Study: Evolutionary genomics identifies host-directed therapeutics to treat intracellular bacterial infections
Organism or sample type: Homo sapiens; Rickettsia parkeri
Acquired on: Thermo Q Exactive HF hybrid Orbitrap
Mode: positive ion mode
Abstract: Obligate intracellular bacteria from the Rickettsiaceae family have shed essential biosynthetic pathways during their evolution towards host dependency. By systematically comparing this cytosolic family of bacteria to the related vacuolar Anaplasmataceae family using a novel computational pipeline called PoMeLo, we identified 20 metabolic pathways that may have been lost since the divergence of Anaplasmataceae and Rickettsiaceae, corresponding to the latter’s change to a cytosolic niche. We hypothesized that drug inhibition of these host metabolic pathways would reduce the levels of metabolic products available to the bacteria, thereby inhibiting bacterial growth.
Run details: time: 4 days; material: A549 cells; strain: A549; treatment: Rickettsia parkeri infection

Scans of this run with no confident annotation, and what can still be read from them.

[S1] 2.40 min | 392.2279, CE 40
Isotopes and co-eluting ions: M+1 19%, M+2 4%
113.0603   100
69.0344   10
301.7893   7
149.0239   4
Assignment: [M+NH4]+ of C18H30O8; a weak lead is C=C(C)C(=O)OCCOCCOCCOCCOCCOC(=O)C(=C)C or something close to it.
Ranked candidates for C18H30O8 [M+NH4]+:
C=C(C)C(=O)OCCOCCOCCOCCOCCOC(=O)C(=C)C 0.37
not listed 0.63
Assigned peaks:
69.0344 C4H5O+
113.0603 C6H9O2+

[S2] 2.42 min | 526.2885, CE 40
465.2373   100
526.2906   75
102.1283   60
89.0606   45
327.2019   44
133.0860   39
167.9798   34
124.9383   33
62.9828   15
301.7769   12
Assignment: Fragments with one fitting formula: 102.1283 C6H16N+, 89.0606 C4H9O2+. Possible markers: 89.0606 (polyethylene glycol unit). No formula scored well. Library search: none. The spectrum may be mixed.

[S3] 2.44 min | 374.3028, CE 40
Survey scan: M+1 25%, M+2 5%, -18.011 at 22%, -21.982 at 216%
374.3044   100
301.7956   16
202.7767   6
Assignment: The ion is C22H41NNaO2+. Another ion of the same compound would help confirm this.

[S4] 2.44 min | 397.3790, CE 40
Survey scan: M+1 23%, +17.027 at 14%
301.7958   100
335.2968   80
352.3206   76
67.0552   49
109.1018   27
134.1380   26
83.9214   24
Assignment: Tentative composition C24H49N2O2+. This scan alone may not settle the call. Some main peaks are unassigned, so the spectrum may be mixed.

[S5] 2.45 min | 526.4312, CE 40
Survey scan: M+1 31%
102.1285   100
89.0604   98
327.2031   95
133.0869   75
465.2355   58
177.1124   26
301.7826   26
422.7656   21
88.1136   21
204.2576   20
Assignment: The ion is C27H60NO8+. This scan alone may not settle the call.
Assigned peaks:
327.2031 C14H31O8+

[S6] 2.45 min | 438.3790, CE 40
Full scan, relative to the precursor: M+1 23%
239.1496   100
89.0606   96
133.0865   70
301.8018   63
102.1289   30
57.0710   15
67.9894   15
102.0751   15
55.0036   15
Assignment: Tentative composition C23H52NO6+. Likely class: Organooxygen compounds.
Assigned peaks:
57.0710 C4H9+
67.9894 C3O2+•
239.1496 C10H23O6+

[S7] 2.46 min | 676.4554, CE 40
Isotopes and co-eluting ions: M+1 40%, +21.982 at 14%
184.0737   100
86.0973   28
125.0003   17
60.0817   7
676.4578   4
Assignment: Tentative composition C35H67NO9P+.
Assigned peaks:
60.0817 C3H10N+
86.0973 C5H12N+
125.0003 C2H6O4P+
184.0737 C5H15NO4P+
676.4578 C35H67NO9P+ (precursor)

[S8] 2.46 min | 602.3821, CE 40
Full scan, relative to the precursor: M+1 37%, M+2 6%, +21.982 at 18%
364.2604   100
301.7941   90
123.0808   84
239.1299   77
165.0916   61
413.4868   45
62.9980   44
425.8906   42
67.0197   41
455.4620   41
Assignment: The ion is C31H57NO8P+. This scan alone may not settle the call.

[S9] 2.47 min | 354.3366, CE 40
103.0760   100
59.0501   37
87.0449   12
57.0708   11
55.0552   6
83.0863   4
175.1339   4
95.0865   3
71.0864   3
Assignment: Tentative composition C22H44NO2+. The spectrum may be mixed.
Assigned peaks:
55.0552 C4H7+
57.0708 C4H9+
59.0501 C3H7O+
87.0449 C4H7O2+
103.0760 C5H11O2+

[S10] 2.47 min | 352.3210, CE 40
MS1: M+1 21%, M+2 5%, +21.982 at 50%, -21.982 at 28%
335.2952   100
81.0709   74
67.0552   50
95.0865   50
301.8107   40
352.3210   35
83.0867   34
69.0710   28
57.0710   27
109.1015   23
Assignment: The ion is C22H42NO2+.
Assigned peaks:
57.0710 C4H9+
67.0552 C5H7+
69.0710 C5H9+
81.0709 C6H9+
83.0867 C6H11+
95.0865 C7H11+
109.1015 C8H13+
352.3210 C22H42NO2+ (precursor)

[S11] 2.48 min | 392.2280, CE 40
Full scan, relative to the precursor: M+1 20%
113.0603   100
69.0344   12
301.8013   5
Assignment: [M+NH4]+ of C18H30O8; a weak lead is C=C(C)C(=O)OCCOCCOCCOCCOCCOC(=O)C(=C)C or something close to it.
Ranked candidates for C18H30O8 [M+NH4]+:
C=C(C)C(=O)OCCOCCOCCOCCOCCOC(=O)C(=C)C 0.37
not listed 0.63
Assigned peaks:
69.0344 C4H5O+
113.0603 C6H9O2+

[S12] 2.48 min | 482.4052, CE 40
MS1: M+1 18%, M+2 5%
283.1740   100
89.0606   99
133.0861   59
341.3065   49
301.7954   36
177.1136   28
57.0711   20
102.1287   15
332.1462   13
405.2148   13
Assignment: The ion is C25H56NO7+. This scan alone may not settle the call.

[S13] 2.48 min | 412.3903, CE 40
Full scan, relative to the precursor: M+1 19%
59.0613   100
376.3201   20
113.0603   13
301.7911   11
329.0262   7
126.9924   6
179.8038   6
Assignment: Fragments with one fitting formula: 113.0603 C6H9O2+, 59.0613 C2H7N2+. Ranked ion formulas (unconfirmed): C24H50N3O2+ (score 0.36, explains 47%). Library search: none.

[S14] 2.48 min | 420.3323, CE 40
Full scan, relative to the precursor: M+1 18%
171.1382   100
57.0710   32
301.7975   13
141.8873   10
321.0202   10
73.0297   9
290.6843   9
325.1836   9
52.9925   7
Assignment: The ion is C22H46NO6+. This scan alone may not settle the call.
Ranked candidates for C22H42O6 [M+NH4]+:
Triethylene glycol bis(2-ethylhexanoate), CCCCC(CC)C(=O)OCCOCCOCCOC(=O)C(CC)CCCC 0.23
Span 40, CCCCCCCCCCCCCCCC(=O)OCC(O)C1OCC(O)C1O 0.03
not listed 0.74
Assigned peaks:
57.0710 C4H9+
73.0297 C3H5O2+
171.1382 C10H19O2+

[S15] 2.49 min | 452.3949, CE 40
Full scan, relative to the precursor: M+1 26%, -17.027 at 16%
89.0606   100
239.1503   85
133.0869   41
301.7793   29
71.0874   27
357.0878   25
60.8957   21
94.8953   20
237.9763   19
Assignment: Likely formula C24H50O6 ([M+NH4]+, ion C24H54NO6+). This scan alone may not settle the call.
Ranked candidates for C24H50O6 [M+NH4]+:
CCCCCCCCCCCCCCOCCOCCOCCOCCOCCO 0.46
not listed 0.54
Assigned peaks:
239.1503 C10H23O6+

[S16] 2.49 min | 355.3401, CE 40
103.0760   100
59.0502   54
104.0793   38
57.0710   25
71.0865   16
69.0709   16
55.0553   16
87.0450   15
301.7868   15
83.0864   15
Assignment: Fragments with one fitting formula: 103.0760 C5H11O2+, 87.0450 C4H7O2+, 83.0864 C6H11+, 71.0865 C5H11+. No formula scored well. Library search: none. The spectrum may be mixed.

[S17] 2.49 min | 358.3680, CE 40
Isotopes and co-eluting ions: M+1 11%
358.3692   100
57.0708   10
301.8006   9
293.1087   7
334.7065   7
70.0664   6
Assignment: Tentative composition C22H48NO2+.

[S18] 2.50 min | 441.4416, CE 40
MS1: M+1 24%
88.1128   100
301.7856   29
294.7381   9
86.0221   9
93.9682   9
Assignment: Tentative composition C27H57N2O2+.
Assigned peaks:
88.1128 C5H14N+

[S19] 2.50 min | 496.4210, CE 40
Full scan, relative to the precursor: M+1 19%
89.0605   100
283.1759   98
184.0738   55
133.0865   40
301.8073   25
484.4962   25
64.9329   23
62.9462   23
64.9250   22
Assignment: Fragments with one fitting formula: 133.0865 C6H13O3+, 89.0605 C4H9O2+. Possible markers: 133.0865 (polyethylene glycol unit), 89.0605 (polyethylene glycol unit). No formula scored well. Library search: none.

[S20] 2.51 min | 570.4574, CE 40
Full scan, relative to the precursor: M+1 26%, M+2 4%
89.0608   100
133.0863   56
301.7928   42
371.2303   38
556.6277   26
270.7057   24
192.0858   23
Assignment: Likely formula C29H60O9 ([M+NH4]+, ion C29H64NO9+). Likely class: Organooxygen compounds. This scan alone may not settle the call.
Ranked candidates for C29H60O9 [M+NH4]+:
CCCCCCCCCCCC(C)OCCOCCOCCOCCOCCOCCOCCOCCO 0.23
CCCCCCCCCCCCCOCCOCCOCCOCCOCCOCCOCCOCCO 0.13
CCCCCCCCCCC(CC)OCCOCCOCCOCCOCCOCCOCCOCCO (in silico) 0.03
CCCCCCC(CCCCCC)OCCOCCOCCOCCOCCOCCOCCOCCO (in silico) 0.03
not listed 0.58
Assigned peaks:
89.0608 C4H9O2+
133.0863 C6H13O3+
371.2303 C16H35O9+

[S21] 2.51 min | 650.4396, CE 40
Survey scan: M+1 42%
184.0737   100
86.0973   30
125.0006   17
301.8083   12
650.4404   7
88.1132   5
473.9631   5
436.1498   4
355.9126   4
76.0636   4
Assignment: Tentatively the lipid PC 25:1;O (C33H65NO9P, [M]+).
Assigned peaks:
86.0973 C5H12N+
88.1132 C5H14N+
125.0006 C2H6O4P+
184.0737 C5H15NO4P+
650.4404 C33H65NO9P+ (precursor)

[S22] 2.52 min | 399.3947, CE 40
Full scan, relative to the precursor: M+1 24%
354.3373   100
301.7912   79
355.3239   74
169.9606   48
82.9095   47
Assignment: Tentative composition C24H51N2O2+. Some main peaks are unassigned, so the spectrum may be mixed.

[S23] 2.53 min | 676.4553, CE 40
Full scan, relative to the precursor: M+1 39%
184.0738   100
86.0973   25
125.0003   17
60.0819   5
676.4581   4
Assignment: Tentative composition C35H67NO9P+.
Assigned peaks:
60.0819 C3H10N+
86.0973 C5H12N+
125.0003 C2H6O4P+
184.0738 C5H15NO4P+
676.4581 C35H67NO9P+ (precursor)

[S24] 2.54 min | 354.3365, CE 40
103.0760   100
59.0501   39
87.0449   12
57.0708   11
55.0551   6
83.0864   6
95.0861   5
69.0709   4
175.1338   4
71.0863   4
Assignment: Tentative composition C22H44NO2+. The spectrum may be mixed.
Assigned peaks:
55.0551 C4H7+
57.0708 C4H9+
59.0501 C3H7O+
69.0709 C5H9+
83.0864 C6H11+
87.0449 C4H7O2+
95.0861 C7H11+
103.0760 C5H11O2+

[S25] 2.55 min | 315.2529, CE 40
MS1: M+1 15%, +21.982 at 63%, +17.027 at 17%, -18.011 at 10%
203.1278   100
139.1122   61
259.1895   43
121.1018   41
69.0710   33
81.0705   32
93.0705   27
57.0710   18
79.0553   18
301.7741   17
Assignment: Likely Dibutyl sebacate, CCCCOC(=O)CCCCCCCCC(=O)OCCCC (C18H34O4, [M+H]+). Likely class: Fatty Acyls.
Ranked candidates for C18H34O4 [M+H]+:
Dibutyl sebacate, CCCCOC(=O)CCCCCCCCC(=O)OCCCC 0.87
not listed 0.13
Assigned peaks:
57.0710 C4H9+
69.0710 C5H9+
79.0553 C6H7+
81.0705 C6H9+
93.0705 C7H9+
121.1018 C9H13+
139.1122 C9H15O+

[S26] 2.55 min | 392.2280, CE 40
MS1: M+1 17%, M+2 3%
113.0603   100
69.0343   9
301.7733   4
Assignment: [M+NH4]+ of C18H30O8; a weak lead is C=C(C)C(=O)OCCOCCOCCOCCOCCOC(=O)C(=C)C or something close to it.
Ranked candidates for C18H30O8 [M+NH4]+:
C=C(C)C(=O)OCCOCCOCCOCCOCCOC(=O)C(=C)C 0.37
not listed 0.63
Assigned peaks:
69.0343 C4H5O+
113.0603 C6H9O2+

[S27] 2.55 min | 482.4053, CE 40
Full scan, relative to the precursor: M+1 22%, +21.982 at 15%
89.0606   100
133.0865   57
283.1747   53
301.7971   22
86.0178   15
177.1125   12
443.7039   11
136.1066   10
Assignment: Likely formula C25H52O7 ([M+NH4]+, ion C25H56NO7+). This scan alone may not settle the call.
Ranked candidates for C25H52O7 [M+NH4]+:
CCCCCCCCCCCCCOCCOCCOCCOCCOCCOCCO 0.23
CCCCCCCCCCCC(C)OCCOCCOCCOCCOCCOCCO (in silico) 0.05
not listed 0.72

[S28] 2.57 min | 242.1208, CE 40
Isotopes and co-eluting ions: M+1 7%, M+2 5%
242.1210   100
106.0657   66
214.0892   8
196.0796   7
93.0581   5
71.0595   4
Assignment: Losses from the precursor: C2H6O to 196.0796. Fragments with one fitting formula: 106.0657 C7H8N+. Ranked ion formulas (unconfirmed): C12H20NO2S+ (score 0.24, explains 57%). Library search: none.

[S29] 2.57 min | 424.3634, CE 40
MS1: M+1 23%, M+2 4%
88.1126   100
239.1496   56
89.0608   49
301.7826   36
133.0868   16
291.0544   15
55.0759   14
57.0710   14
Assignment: Tentative composition C22H50NO6+. Likely class: Organooxygen compounds.
Assigned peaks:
57.0710 C4H9+
239.1496 C10H23O6+

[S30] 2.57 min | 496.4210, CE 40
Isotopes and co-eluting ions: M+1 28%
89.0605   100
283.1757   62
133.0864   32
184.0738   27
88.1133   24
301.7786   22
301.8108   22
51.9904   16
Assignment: Tentative composition C26H58NO7+.

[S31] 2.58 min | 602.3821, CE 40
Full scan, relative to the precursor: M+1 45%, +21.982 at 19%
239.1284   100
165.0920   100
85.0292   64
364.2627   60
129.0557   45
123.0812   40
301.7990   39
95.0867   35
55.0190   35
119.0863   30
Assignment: Fragments with one fitting formula: 129.0557 C6H9O3+, 123.0812 C8H11O+, 119.0863 C9H11+, 95.0867 C7H11+, 85.0292 C4H5O2+. No formula scored well. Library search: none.

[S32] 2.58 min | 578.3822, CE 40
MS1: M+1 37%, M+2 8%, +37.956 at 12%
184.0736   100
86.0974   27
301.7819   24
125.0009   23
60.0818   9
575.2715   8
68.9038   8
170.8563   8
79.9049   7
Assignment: Likely formula C29H56NO8P ([M+H]+, ion C29H57NO8P+). Likely class: Glycerophospholipids.
Assigned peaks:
60.0818 C3H10N+
86.0974 C5H12N+
125.0009 C2H6O4P+
184.0736 C5H15NO4P+

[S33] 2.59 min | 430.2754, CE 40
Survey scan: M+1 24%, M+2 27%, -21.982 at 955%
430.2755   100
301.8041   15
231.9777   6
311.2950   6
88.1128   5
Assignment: The ion is C24H41NNaO2S+. Another ion of the same compound would help confirm this.

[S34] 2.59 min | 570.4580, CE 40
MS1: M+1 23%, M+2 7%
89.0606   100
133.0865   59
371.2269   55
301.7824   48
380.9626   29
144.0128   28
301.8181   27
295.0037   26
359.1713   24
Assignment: Tentative composition C29H64NO9+.
